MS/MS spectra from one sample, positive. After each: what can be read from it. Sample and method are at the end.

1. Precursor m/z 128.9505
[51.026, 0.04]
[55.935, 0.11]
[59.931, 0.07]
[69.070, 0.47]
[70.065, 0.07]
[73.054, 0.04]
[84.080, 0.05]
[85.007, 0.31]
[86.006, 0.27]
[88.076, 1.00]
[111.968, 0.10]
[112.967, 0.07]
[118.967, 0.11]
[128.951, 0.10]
Reads as inorganic or metal-containing ion. A better scan would help confirm this. Elutes at 492 s.

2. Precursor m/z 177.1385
[87.017, 0.01]
[91.054, 0.01]
[108.081, 0.01]
[111.967, 0.01]
[119.049, 0.06]
[134.096, 0.33] [C9H12N+ (loss of C2H5N)]
[136.111, 0.02] [C9H14N+ (loss of C2H3N)]
[153.936, 0.04]
[160.111, 0.02]
[177.138, 1.00] [C11H17N2+ (precursor)]
Ion C11H17N2+, likely [M+H]+ of C11H16N2; structure open. Elutes at 496 s.
Structure candidates for C11H16N2 [M+H]+, most likely first: 0.20 1-(3-Methylphenyl)piperazine, Cc1cccc(N2CCNCC2)c1; 0.05 1-(4-methylphenyl)piperazine, Cc1ccc(N2CCNCC2)cc1; 0.03 Ortho-Methylphenylpiperazine, Cc1ccccc1N1CCNCC1; 0.03 1-methyl-3-phenylpiperazine, CN1CCNC(c2ccccc2)C1; 0.69 none of these

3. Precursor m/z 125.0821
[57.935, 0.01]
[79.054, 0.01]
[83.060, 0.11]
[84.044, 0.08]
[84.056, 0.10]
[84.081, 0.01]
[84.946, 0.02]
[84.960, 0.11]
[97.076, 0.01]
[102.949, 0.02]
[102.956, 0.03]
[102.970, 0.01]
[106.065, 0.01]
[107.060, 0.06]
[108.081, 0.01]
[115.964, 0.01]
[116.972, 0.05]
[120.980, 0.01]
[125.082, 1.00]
Ion formula probably C5H9N4+. Elutes at 498 s.

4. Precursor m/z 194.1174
[58.066, 0.15] [C3H8N+ (loss of C8H8O2)]
[70.942, 0.02]
[70.958, 0.02]
[71.930, 0.02]
[71.940, 0.05]
[71.952, 0.04]
[107.049, 0.02]
[111.968, 0.18]
[111.985, 0.05]
[112.967, 0.17]
[112.978, 0.02]
[129.979, 0.08]
[130.966, 0.11]
[130.977, 0.06]
[130.988, 0.02]
[134.096, 0.01]
[135.044, 0.64] [C8H7O2+ (loss of C3H9N)]
[136.047, 0.01]
[148.977, 0.14]
[194.117, 1.00] [C11H16NO2+ (precursor)]
Ion C11H16NO2+, likely [M]+ of C11H16NO2; structure open. Elutes at 489 s.
Structure candidates for C11H16NO2 [M]+, most likely first: 0.53 (4-carboxyphenyl)methyl-trimethylazanium, C[N+](C)(C)Cc1ccc(C(=O)O)cc1; 0.47 none of these

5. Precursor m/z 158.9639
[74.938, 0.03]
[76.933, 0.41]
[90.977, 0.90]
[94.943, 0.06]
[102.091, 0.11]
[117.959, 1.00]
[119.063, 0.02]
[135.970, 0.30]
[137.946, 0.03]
Reads as inorganic or metal-containing ion. Elutes at 501 s.

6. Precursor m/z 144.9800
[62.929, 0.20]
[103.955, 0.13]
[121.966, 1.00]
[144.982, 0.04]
Reads as inorganic or metal-containing ion. A better scan would help confirm this. Elutes at 487 s.

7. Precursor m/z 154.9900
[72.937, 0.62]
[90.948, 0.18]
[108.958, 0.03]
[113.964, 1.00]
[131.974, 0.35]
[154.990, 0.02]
Reads as inorganic or metal-containing ion. Elutes at 501 s.

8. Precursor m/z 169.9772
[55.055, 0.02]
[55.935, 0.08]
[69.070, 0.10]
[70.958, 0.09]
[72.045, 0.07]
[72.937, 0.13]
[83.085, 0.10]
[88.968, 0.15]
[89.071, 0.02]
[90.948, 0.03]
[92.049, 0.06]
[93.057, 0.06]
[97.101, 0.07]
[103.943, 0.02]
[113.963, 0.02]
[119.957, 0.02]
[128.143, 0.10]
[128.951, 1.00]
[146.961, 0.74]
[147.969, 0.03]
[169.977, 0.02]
Reads as inorganic or metal-containing ion. Elutes at 490 s.

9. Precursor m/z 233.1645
[104.009, 0.02]
[134.096, 0.03] [C9H12N+ (loss of C5H9NO)]
[145.842, 0.02]
[148.112, 0.14] [C10H14N+ (loss of C4H7NO)]
[162.128, 0.09] [C11H16N+ (loss of C3H5NO)]
[174.127, 0.21] [C12H16N+ (loss of C2H5NO)]
[188.143, 0.02] [C13H18N+ (loss of CH3NO)]
[190.158, 0.04] [C13H20N+ (loss of HNCO)]
[221.909, 0.02]
[233.165, 1.00] [C14H21N2O+ (precursor)]
Ion C14H21N2O+, likely [M+H]+ of C14H20N2O; structure open. Elutes at 497 s.

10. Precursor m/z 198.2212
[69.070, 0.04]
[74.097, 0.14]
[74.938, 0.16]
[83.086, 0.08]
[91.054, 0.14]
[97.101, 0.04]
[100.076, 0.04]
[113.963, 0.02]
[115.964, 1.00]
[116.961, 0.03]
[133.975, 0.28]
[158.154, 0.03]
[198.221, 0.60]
Ion C13H28N+, likely [M+H]+ of C13H27N; structure open. Much of the strong signal is not assigned to this ion. Elutes at 498 s.

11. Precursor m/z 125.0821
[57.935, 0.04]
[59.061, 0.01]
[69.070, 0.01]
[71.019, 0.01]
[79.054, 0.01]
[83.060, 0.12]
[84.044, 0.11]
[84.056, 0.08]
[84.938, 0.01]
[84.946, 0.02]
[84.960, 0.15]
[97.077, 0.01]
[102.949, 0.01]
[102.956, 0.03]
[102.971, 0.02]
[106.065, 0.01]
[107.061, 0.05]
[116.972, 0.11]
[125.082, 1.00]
No annotation. Elutes at 487 s.

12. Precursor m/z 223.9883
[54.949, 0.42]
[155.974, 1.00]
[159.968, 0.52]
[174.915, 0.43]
Reads as inorganic or metal-containing ion. Elutes at 488 s.

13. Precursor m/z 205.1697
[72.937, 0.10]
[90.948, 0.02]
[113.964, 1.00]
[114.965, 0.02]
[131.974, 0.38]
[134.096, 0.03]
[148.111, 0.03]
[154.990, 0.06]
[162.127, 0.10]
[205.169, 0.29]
Ion formula probably C13H21N2+. This spectrum alone may not be enough to confirm it. Much of the strong signal is not assigned to this ion. Elutes at 502 s.

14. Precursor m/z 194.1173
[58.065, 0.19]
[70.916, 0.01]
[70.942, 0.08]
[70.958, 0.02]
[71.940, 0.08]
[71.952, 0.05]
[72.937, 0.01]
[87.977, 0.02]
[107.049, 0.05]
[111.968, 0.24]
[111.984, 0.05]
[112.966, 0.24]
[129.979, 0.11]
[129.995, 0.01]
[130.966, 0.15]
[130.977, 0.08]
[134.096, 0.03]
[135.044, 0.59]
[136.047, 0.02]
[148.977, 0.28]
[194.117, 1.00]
Ion C11H16NO2+, likely [M]+ of C11H16NO2; structure open. Elutes at 500 s.

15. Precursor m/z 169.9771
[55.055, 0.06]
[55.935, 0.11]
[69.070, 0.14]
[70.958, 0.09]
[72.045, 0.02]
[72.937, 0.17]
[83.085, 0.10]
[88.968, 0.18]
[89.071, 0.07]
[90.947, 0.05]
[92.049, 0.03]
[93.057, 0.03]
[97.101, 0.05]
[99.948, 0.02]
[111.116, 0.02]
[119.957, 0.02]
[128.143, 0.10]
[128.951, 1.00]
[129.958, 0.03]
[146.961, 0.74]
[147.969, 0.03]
Reads as inorganic or metal-containing ion. Elutes at 500 s.

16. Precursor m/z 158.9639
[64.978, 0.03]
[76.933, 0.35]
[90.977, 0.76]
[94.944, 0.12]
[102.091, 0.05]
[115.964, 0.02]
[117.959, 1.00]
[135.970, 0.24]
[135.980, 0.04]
Reads as inorganic or metal-containing ion. Elutes at 491 s.

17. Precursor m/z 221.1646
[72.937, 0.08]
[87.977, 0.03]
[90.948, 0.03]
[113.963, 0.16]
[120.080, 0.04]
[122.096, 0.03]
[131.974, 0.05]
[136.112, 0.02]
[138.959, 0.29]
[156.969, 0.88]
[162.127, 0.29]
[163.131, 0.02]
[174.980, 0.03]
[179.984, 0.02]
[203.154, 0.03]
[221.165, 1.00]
Reads as inorganic or metal-containing ion. Elutes at 496 s.

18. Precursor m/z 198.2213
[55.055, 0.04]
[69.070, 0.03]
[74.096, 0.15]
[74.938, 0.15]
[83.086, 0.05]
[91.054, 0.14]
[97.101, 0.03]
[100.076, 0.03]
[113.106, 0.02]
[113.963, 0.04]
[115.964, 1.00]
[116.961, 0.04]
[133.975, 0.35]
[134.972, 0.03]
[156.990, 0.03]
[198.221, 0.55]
Ion formula probably C13H28N+. Much of the strong signal is not assigned to this ion. Elutes at 487 s.

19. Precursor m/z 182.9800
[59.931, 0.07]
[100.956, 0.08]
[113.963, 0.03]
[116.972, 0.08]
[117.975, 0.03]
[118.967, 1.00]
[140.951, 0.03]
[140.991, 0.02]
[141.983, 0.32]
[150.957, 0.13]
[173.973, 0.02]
Reads as inorganic or metal-containing ion. Elutes at 488 s.

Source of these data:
Instrument: Q Exactive
Method: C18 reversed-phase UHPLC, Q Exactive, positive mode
Run type: blank
Title: SEED - Rat Cecum
